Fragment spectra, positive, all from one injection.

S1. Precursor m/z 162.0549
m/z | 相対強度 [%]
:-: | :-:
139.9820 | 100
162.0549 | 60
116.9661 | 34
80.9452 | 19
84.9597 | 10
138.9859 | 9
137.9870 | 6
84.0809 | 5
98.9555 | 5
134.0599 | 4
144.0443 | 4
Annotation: Composition C9H8NO2+; not identified further. A better scan would help confirm this. Some main peaks are unassigned, so the spectrum may be mixed. RT 97 s.

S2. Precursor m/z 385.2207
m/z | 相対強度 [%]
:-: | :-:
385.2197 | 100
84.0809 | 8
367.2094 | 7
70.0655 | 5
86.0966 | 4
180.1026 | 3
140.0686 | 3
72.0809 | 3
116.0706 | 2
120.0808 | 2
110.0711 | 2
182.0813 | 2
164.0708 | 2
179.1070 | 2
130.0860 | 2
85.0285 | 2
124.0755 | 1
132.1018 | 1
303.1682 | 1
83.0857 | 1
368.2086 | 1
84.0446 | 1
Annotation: Mass differences fit H2O to 367.2094. Low-mass fragments fit 120.0808 C8H10N+, 116.0706 C5H10NO2+, 86.0966 C5H12N+, 85.0285 C4H5O2+, 84.0809 C5H10N+, 84.0446 C4H6NO+, 83.0857 C6H11+, 72.0809 C4H10N+, 70.0655 C4H8N+. Formula: undetermined. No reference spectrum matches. RT 168 s.

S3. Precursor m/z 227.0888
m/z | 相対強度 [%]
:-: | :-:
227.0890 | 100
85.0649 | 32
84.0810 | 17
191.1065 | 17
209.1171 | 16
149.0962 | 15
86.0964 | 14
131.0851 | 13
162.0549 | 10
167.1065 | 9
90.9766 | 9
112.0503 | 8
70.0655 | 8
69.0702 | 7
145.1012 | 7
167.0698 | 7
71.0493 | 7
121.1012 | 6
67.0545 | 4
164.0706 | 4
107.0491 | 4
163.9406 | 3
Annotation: Low-mass fragments fit 84.0810 C5H10N+, 70.0655 C4H8N+, 69.0702 C5H9+, 67.0545 C5H7+. Formula: undetermined. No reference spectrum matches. RT 89 s.

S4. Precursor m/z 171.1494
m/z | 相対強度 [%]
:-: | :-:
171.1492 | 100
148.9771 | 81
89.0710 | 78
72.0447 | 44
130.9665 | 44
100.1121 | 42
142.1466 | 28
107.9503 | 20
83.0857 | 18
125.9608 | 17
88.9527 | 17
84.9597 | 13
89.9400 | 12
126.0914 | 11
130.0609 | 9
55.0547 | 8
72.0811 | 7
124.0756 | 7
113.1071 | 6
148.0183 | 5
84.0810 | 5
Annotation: Best ion formula, uncertain: C9H19N2O+. RT 82 s.
Peak assignments: m/z 55.0547 C4H7+ (loss of C5H12N2O) | m/z 72.0447 C3H6NO+ (loss of C6H13N) | m/z 72.0811 C4H10N+ (loss of C5H9NO) | m/z 83.0857 C6H11+ (loss of C3H8N2O) | m/z 84.0810 C5H10N+ (loss of C4H9NO) | m/z 89.0710 C3H9N2O+ (loss of C6H10) | m/z 100.1121 C6H14N+ (loss of C3H5NO) | m/z 113.1071 C6H13N2+ (loss of C3H6O) | m/z 126.0914 C7H12NO+ (loss of C2H7N) | m/z 171.1492 C9H19N2O+ (precursor)

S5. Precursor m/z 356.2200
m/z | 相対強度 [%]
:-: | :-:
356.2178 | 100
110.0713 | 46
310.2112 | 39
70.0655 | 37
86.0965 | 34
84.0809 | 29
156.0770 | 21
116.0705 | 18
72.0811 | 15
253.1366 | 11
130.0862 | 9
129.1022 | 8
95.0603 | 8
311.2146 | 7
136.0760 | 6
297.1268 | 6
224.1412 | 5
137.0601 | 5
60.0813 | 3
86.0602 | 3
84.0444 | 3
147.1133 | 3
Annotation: Likely formula C17H29N3O5 ([M+H]+, ion C17H30N3O5+). Class: Carboxylic acids and derivatives. A better scan would help confirm this. RT 107 s.
Peak assignments: m/z 60.0813 C3H10N+ | m/z 70.0655 C4H8N+ | m/z 72.0811 C4H10N+ | m/z 84.0444 C4H6NO+ | m/z 84.0809 C5H10N+ | m/z 86.0602 C4H8NO+ | m/z 86.0965 C5H12N+ | m/z 95.0603 C5H7N2+ | m/z 110.0713 C5H8N3+ | m/z 116.0705 C5H10NO2+ | m/z 129.1022 C6H13N2O+ | m/z 130.0862 C6H12NO2+ | m/z 136.0760 C8H10NO+ | m/z 137.0601 C8H9O2+ | m/z 147.1133 C6H15N2O2+ | m/z 156.0770 C6H10N3O2+ | m/z 310.2112 C16H28N3O3+ (loss of CH2O2) | m/z 356.2178 C17H30N3O5+ (precursor)

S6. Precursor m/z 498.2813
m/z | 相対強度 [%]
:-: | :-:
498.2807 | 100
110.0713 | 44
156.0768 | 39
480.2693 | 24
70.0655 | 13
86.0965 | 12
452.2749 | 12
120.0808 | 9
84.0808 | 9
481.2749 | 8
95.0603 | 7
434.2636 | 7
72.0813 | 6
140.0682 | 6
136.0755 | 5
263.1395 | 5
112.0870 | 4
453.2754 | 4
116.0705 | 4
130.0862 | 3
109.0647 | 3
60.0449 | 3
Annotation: Mass differences fit H2O to 480.2693, CH2O2 to 452.2749, CH2O2 + H2O to 434.2636. Low-mass fragments fit 120.0808 C8H10N+, 116.0705 C5H10NO2+, 95.0603 C5H7N2+, 86.0965 C5H12N+, 84.0808 C5H10N+, 72.0813 C4H10N+, 70.0655 C4H8N+, 60.0449 C2H6NO+. Tentative formulas, best first: C24H40N3O8+ (score 0.47, explains 96%). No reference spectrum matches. RT 152 s.

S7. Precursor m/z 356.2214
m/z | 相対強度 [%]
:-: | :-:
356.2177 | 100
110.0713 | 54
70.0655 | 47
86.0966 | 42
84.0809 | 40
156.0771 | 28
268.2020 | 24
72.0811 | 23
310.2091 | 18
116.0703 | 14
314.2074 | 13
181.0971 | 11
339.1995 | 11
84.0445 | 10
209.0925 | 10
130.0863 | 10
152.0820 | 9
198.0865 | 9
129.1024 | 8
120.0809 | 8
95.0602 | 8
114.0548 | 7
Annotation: Best ion formula, uncertain: C17H30N3O5+. RT 118 s.
Peak assignments: m/z 70.0655 C4H8N+ | m/z 72.0811 C4H10N+ | m/z 84.0445 C4H6NO+ | m/z 84.0809 C5H10N+ | m/z 86.0966 C5H12N+ | m/z 95.0602 C5H7N2+ | m/z 110.0713 C5H8N3+ | m/z 114.0548 C5H8NO2+ | m/z 116.0703 C5H10NO2+ | m/z 120.0809 C8H10N+ | m/z 129.1024 C6H13N2O+ | m/z 130.0863 C6H12NO2+ | m/z 152.0820 C7H10N3O+ | m/z 156.0771 C6H10N3O2+ | m/z 181.0971 C9H13N2O2+ (loss of C8H17NO3) | m/z 198.0865 C8H12N3O3+ (loss of C9H18O2) | m/z 209.0925 C10H13N2O3+ (loss of C7H17NO2) | m/z 268.2020 C14H26N3O2+ (loss of C3H4O3) | m/z 314.2074 C15H28N3O4+ (loss of C2H2O) | m/z 356.2177 C17H30N3O5+ (precursor)

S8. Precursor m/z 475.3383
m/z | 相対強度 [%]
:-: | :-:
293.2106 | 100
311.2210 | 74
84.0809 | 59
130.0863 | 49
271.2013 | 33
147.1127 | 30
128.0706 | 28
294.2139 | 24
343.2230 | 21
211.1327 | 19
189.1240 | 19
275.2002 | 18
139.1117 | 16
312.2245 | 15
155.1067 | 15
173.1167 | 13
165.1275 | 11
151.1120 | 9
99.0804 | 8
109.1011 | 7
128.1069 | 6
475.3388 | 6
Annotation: Best ion formula, uncertain: C24H47N2O7+. RT 172 s.
Peak assignments: m/z 84.0809 C5H10N+ | m/z 99.0804 C6H11O+ | m/z 109.1011 C8H13+ | m/z 128.0706 C6H10NO2+ | m/z 128.1069 C7H14NO+ | m/z 130.0863 C6H12NO2+ | m/z 139.1117 C9H15O+ | m/z 147.1127 C6H15N2O2+ | m/z 151.1120 C10H15O+ | m/z 155.1067 C9H15O2+ | m/z 165.1275 C11H17O+ | m/z 173.1167 C9H17O3+ | m/z 189.1240 C8H17N2O3+ | m/z 211.1327 C12H19O3+ | m/z 271.2013 C14H27N2O3+ | m/z 311.2210 C18H31O4+ (loss of C6H16N2O3) | m/z 343.2230 C17H31N2O5+ (loss of C7H16O2) | m/z 475.3388 C24H47N2O7+ (precursor)

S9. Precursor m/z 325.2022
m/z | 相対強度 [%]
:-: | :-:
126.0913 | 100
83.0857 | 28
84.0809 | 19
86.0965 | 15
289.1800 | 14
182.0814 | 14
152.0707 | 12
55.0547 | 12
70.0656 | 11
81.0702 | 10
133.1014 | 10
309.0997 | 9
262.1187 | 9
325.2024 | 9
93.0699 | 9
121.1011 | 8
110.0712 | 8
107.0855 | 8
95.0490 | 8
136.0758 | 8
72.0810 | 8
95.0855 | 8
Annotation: Mass differences fit 2 H2O to 289.1800. Low-mass fragments fit 133.1014 C10H13+, 107.0855 C8H11+, 95.0855 C7H11+, 93.0699 C7H9+, 86.0965 C5H12N+, 84.0809 C5H10N+, 83.0857 C6H11+, 81.0702 C6H9+, 72.0810 C4H10N+, 70.0656 C4H8N+, 55.0547 C4H7+. Formula: undetermined. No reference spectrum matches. RT 144 s.

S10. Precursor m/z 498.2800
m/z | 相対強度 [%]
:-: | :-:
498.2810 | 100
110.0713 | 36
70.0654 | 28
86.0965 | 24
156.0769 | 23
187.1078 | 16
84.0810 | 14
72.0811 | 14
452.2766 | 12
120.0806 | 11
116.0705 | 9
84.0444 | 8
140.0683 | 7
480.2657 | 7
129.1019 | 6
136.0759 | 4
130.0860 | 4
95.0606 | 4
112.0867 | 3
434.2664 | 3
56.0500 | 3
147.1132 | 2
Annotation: Mass differences fit CH2O2 to 452.2766. Tentative formulas, best first: C24H40N3O8+ (score 0.64, explains 92%). If right, neutral C24H39N3O8, [M+H]+. If C24H40N3O8+: assigned ions: 452.2766 C23H38N3O6+, 434.2664 C23H36N3O5+, 187.1078 C8H15N2O3+, 156.0769 C6H10N3O2+, 147.1132 C6H15N2O2+, 136.0759 C8H10NO+, 130.0860 C6H12NO2+, 129.1019 C6H13N2O+, 120.0806 C8H10N+, 116.0705 C5H10NO2+, 112.0867 C5H10N3+, 110.0713 C5H8N3+, 95.0606 C5H7N2+, 86.0965 C5H12N+, 84.0810 C5H10N+, 84.0444 C4H6NO+, 72.0811 C4H10N+, 70.0654 C4H8N+, 56.0500 C3H6N+. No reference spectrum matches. RT 131 s.

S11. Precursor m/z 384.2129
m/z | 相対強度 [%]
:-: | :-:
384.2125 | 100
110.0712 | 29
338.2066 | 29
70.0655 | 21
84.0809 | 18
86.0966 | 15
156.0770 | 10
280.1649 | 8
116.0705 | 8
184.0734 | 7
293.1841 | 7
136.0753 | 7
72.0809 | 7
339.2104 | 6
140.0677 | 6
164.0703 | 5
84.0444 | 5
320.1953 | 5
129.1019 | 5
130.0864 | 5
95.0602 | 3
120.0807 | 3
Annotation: Likely formula C18H29N3O6 ([M+H]+, ion C18H30N3O6+). RT 95 s.
Peak assignments: m/z 70.0655 C4H8N+ | m/z 72.0809 C4H10N+ | m/z 84.0444 C4H6NO+ | m/z 84.0809 C5H10N+ | m/z 86.0966 C5H12N+ | m/z 95.0602 C5H7N2+ | m/z 110.0712 C5H8N3+ | m/z 116.0705 C5H10NO2+ | m/z 120.0807 C8H10N+ | m/z 129.1019 C6H13N2O+ | m/z 130.0864 C6H12NO2+ | m/z 136.0753 C8H10NO+ | m/z 156.0770 C6H10N3O2+ | m/z 164.0703 C9H10NO2+ | m/z 280.1649 C14H22N3O3+ (loss of C4H8O3) | m/z 293.1841 C16H25N2O3+ (loss of C2H5NO3) | m/z 320.1953 C17H26N3O3+ (loss of CH2O2 + H2O) | m/z 338.2066 C17H28N3O4+ (loss of CH2O2) | m/z 384.2125 C18H30N3O6+ (precursor)
Ranked candidates for C18H29N3O6 [M+H]+: CCCNC(=O)C1OC1C(=O)NC(C(=O)N1CCCC1C(=O)O)C(C)CC (19%) | none of these (81%)

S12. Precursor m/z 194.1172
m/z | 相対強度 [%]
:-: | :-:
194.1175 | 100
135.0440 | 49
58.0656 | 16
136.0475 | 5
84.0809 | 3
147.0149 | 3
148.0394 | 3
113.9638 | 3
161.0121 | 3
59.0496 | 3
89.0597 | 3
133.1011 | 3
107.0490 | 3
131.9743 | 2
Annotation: Likely formula C11H16NO2 ([M]+, ion C11H16NO2+). RT 90 s.
Peak assignments: m/z 58.0656 C3H8N+ (loss of C8H8O2) | m/z 59.0496 C3H7O+ (loss of C8H9NO) | m/z 84.0809 C5H10N+ (loss of C6H6O2) | m/z 107.0490 C7H7O+ (loss of C4H9NO) | m/z 133.1011 C10H13+ (loss of CH3NO2) | m/z 135.0440 C8H7O2+ (loss of C3H9N) | m/z 194.1175 C11H16NO2+ (precursor)
Ranked candidates for C11H16NO2 [M]+: (4-carboxyphenyl)methyl-trimethylazanium, C[N+](C)(C)Cc1ccc(C(=O)O)cc1 (53%) | (3-carboxyphenyl)methyl-trimethylazanium, C[N+](C)(C)Cc1cccc(C(=O)O)c1 (6%) | none of these (41%)

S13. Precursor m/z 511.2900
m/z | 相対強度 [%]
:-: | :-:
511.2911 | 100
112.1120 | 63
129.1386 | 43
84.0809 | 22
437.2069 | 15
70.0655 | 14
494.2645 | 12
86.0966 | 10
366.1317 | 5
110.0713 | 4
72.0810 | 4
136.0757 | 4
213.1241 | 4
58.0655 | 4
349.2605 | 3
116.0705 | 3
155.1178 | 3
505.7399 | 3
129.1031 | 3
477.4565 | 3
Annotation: Best ion formula, uncertain: C28H39N4O5+. Another ion of the same compound would help confirm this. RT 89 s.
Peak assignments: m/z 58.0655 C3H8N+ | m/z 70.0655 C4H8N+ | m/z 72.0810 C4H10N+ | m/z 84.0809 C5H10N+ | m/z 86.0966 C5H12N+ | m/z 110.0713 C5H8N3+ | m/z 112.1120 C7H14N+ | m/z 116.0705 C5H10NO2+ | m/z 129.1031 C6H13N2O+ | m/z 129.1386 C7H17N2+ | m/z 136.0757 C8H10NO+ | m/z 155.1178 C8H15N2O+ | m/z 213.1241 C10H17N2O3+ | m/z 349.2605 C19H33N4O2+ (loss of C9H6O3) | m/z 366.1317 C21H20NO5+ (loss of C7H19N3) | m/z 437.2069 C25H29N2O5+ (loss of C3H10N2) | m/z 494.2645 C28H36N3O5+ (loss of NH3) | m/z 511.2911 C28H39N4O5+ (precursor)

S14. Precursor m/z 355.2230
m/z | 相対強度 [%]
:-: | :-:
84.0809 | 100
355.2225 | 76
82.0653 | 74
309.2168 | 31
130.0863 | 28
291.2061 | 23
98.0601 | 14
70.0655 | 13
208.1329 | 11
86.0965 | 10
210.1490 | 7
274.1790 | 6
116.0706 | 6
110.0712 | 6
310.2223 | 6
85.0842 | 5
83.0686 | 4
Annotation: Best ion formula, uncertain: C18H31N2O5+. A better scan would help confirm this. RT 141 s.
Peak assignments: m/z 70.0655 C4H8N+ | m/z 82.0653 C5H8N+ | m/z 84.0809 C5H10N+ | m/z 86.0965 C5H12N+ | m/z 98.0601 C5H8NO+ | m/z 116.0706 C5H10NO2+ | m/z 130.0863 C6H12NO2+ | m/z 208.1329 C12H18NO2+ (loss of C6H13NO3) | m/z 210.1490 C12H20NO2+ (loss of C6H11NO3) | m/z 274.1790 C17H24NO2+ (loss of CH7NO3) | m/z 291.2061 C17H27N2O2+ (loss of CH2O2 + H2O) | m/z 309.2168 C17H29N2O3+ (loss of CH2O2) | m/z 355.2225 C18H31N2O5+ (precursor)

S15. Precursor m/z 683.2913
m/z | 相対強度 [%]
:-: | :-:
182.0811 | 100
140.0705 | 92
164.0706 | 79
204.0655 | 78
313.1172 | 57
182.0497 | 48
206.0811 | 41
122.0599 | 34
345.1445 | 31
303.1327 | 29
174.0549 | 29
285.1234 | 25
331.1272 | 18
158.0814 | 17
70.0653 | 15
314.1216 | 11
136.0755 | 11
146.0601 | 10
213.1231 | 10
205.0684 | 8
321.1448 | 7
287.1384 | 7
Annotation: Low-mass fragments fit 70.0653 C4H8N+. Formula: undetermined. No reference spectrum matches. RT 131 s.

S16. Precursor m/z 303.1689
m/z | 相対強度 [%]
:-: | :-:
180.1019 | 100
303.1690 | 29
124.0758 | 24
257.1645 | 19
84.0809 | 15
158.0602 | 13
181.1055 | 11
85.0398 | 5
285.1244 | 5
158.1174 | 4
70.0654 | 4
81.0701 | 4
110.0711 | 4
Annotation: Best ion formula, uncertain: C17H23N2O3+. RT 162 s.
Peak assignments: m/z 70.0654 C4H8N+ | m/z 81.0701 C6H9+ | m/z 84.0809 C5H10N+ | m/z 85.0398 C3H5N2O+ | m/z 124.0758 C7H10NO+ (loss of C10H13NO2) | m/z 158.0602 C10H8NO+ (loss of C7H15NO2) | m/z 158.1174 C8H16NO2+ (loss of C9H7NO) | m/z 180.1019 C10H14NO2+ (loss of C7H9NO) | m/z 257.1645 C16H21N2O+ (loss of CH2O2) | m/z 303.1690 C17H23N2O3+ (precursor)

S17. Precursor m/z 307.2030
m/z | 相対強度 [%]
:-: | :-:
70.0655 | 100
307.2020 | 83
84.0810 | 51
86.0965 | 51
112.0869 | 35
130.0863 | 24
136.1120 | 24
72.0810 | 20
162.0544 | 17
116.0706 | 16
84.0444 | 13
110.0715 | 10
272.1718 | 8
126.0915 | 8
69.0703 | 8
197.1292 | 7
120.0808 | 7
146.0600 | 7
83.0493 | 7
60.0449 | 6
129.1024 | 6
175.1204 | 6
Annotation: Likely formula C17H26N2O3 ([M+H]+, ion C17H27N2O3+). RT 100 s.
Peak assignments: m/z 60.0449 C2H6NO+ | m/z 69.0703 C5H9+ | m/z 70.0655 C4H8N+ | m/z 72.0810 C4H10N+ | m/z 83.0493 C5H7O+ | m/z 84.0444 C4H6NO+ | m/z 84.0810 C5H10N+ | m/z 86.0965 C5H12N+ | m/z 116.0706 C5H10NO2+ (loss of C12H17NO) | m/z 120.0808 C8H10N+ (loss of C9H17NO3) | m/z 126.0915 C7H12NO+ (loss of C10H15NO2) | m/z 129.1024 C6H13N2O+ (loss of C11H14O2) | m/z 130.0863 C6H12NO2+ (loss of C11H15NO) | m/z 136.1120 C9H14N+ (loss of C8H13NO3) | m/z 146.0600 C9H8NO+ (loss of C8H19NO2) | m/z 162.0544 C9H8NO2+ (loss of C8H19NO) | m/z 197.1292 C10H17N2O2+ (loss of C7H10O) | m/z 307.2020 C17H27N2O3+ (precursor)
Ranked candidates for C17H26N2O3 [M+H]+: CC(=O)NC(CCCCNCCCc1ccccc1)C(=O)O (in silico) (9%) | 2-amino-6-[4-(4-methylphenyl)butanoylamino]hexanoic acid, Cc1ccc(CCCC(=O)NCCCCC(N)C(=O)O)cc1 (4%) | none of these (87%)

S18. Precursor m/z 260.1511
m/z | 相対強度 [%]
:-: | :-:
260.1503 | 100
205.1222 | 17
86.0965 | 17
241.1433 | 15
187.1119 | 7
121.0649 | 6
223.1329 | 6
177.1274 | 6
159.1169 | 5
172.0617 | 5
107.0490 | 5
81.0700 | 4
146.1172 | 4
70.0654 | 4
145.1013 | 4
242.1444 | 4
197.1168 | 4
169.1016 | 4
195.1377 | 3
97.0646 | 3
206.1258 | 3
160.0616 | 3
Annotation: Best ion formula, uncertain: C12H22NO5+. A better scan would help confirm this. RT 153 s.
Peak assignments: m/z 81.0700 C6H9+ (loss of C6H13NO5) | m/z 97.0646 C6H9O+ (loss of C6H13NO4) | m/z 107.0490 C7H7O+ (loss of C5H15NO4) | m/z 121.0649 C8H9O+ (loss of C4H13NO4) | m/z 145.1013 C11H13+ (loss of CH9NO5) | m/z 160.0616 C6H10NO4+ (loss of C6H12O) | m/z 172.0617 C7H10NO4+ (loss of C5H12O) | m/z 197.1168 C11H17O3+ (loss of CH5NO2) | m/z 260.1503 C12H22NO5+ (precursor)

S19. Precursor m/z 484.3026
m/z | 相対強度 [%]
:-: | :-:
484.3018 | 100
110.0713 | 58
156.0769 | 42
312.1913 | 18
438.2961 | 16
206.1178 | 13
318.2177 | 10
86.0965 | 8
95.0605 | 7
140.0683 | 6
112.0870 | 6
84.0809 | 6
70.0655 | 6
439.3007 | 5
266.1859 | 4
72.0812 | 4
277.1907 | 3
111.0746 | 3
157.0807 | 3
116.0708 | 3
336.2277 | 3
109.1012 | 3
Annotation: Best ion formula, uncertain: C24H42N3O7+. RT 168 s.
Peak assignments: m/z 70.0655 C4H8N+ | m/z 72.0812 C4H10N+ | m/z 84.0809 C5H10N+ | m/z 86.0965 C5H12N+ | m/z 95.0605 C5H7N2+ | m/z 109.1012 C8H13+ | m/z 110.0713 C5H8N3+ | m/z 112.0870 C5H10N3+ | m/z 116.0708 C5H10NO2+ | m/z 156.0769 C6H10N3O2+ | m/z 206.1178 C12H16NO2+ | m/z 266.1859 C14H24N3O2+ | m/z 277.1907 C16H25N2O2+ | m/z 312.1913 C15H26N3O4+ (loss of C9H16O3) | m/z 318.2177 C18H28N3O2+ (loss of C6H14O5) | m/z 336.2277 C18H30N3O3+ (loss of C6H12O4) | m/z 438.2961 C23H40N3O5+ (loss of CH2O2) | m/z 484.3018 C24H42N3O7+ (precursor)

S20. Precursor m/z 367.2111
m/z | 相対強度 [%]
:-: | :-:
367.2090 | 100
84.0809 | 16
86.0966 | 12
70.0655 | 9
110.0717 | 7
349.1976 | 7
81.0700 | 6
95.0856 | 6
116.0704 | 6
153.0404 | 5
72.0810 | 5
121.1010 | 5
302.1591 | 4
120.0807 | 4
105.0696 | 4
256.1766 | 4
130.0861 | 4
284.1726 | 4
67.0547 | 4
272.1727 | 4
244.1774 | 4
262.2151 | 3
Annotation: Low-mass fragments fit 120.0807 C8H10N+, 116.0704 C5H10NO2+, 105.0696 C8H9+, 95.0856 C7H11+, 86.0966 C5H12N+, 84.0809 C5H10N+, 81.0700 C6H9+, 72.0810 C4H10N+, 70.0655 C4H8N+, 67.0547 C5H7+. Formula: undetermined. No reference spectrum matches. RT 164 s.

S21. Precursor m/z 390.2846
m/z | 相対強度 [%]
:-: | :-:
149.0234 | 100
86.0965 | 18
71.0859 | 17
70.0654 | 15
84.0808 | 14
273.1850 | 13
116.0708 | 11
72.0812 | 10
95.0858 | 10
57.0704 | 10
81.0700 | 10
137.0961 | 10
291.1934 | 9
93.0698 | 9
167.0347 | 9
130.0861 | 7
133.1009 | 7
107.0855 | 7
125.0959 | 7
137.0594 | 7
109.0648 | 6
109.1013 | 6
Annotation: Best ion formula, uncertain: C20H40NO6+. A better scan would help confirm this. RT 173 s.
Peak assignments: m/z 57.0704 C4H9+ | m/z 70.0654 C4H8N+ | m/z 71.0859 C5H11+ | m/z 72.0812 C4H10N+ | m/z 81.0700 C6H9+ | m/z 84.0808 C5H10N+ | m/z 86.0965 C5H12N+ | m/z 93.0698 C7H9+ | m/z 95.0858 C7H11+ | m/z 107.0855 C8H11+ | m/z 109.0648 C7H9O+ | m/z 109.1013 C8H13+ | m/z 116.0708 C5H10NO2+ | m/z 125.0959 C8H13O+ | m/z 130.0861 C6H12NO2+ | m/z 133.1009 C10H13+ | m/z 137.0594 C8H9O2+ | m/z 137.0961 C9H13O+ | m/z 149.0234 C8H5O3+ | m/z 167.0347 C8H7O4+ | m/z 273.1850 C18H25O2+ (loss of C2H15NO4) | m/z 291.1934 C18H27O3+ (loss of C2H13NO3)

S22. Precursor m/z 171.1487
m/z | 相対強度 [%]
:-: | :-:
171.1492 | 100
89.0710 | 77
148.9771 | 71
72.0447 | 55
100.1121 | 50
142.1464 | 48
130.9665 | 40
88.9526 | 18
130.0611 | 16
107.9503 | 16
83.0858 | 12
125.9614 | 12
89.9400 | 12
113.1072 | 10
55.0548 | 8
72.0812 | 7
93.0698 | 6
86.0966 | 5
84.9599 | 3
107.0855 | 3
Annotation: Likely formula C9H18N2O ([M+H]+, ion C9H19N2O+). RT 102 s.
Peak assignments: m/z 55.0548 C4H7+ (loss of C5H12N2O) | m/z 72.0447 C3H6NO+ (loss of C6H13N) | m/z 72.0812 C4H10N+ (loss of C5H9NO) | m/z 83.0858 C6H11+ (loss of C3H8N2O) | m/z 86.0966 C5H12N+ (loss of C4H7NO) | m/z 89.0710 C3H9N2O+ (loss of C6H10) | m/z 93.0698 C7H9+ (loss of C2H10N2O) | m/z 100.1121 C6H14N+ (loss of C3H5NO) | m/z 107.0855 C8H11+ (loss of CH8N2O) | m/z 113.1072 C6H13N2+ (loss of C3H6O) | m/z 171.1492 C9H19N2O+ (precursor)
Ranked candidates for C9H18N2O [M+H]+: 3-Cyclohexyl-1,1-dimethylurea, CN(C)C(=O)NC1CCCCC1 (32%) | 1-Cyclohexyl-3-ethylurea, CCNC(=O)NC1CCCCC1 (4%) | none of these (64%)

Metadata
Species: Mus musculus
Acquired on: Q Exactive
Study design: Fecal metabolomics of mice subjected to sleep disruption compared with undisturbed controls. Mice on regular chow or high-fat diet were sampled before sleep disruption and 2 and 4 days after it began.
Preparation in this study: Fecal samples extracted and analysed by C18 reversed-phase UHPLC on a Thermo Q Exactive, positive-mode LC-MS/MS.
Sample metadata: strain: C57BL/6N; material: feces; latitude and longitude as deposited: 42.06 N, 87.67 W; treatment: sleep disruption; time: before sleep disruption; method: C18 RP UHPLC, Q Exactive, positive mode; medium: regular chow diet
Study: ONR MouseStudy
Keywords: Sleep Disruption
MassIVE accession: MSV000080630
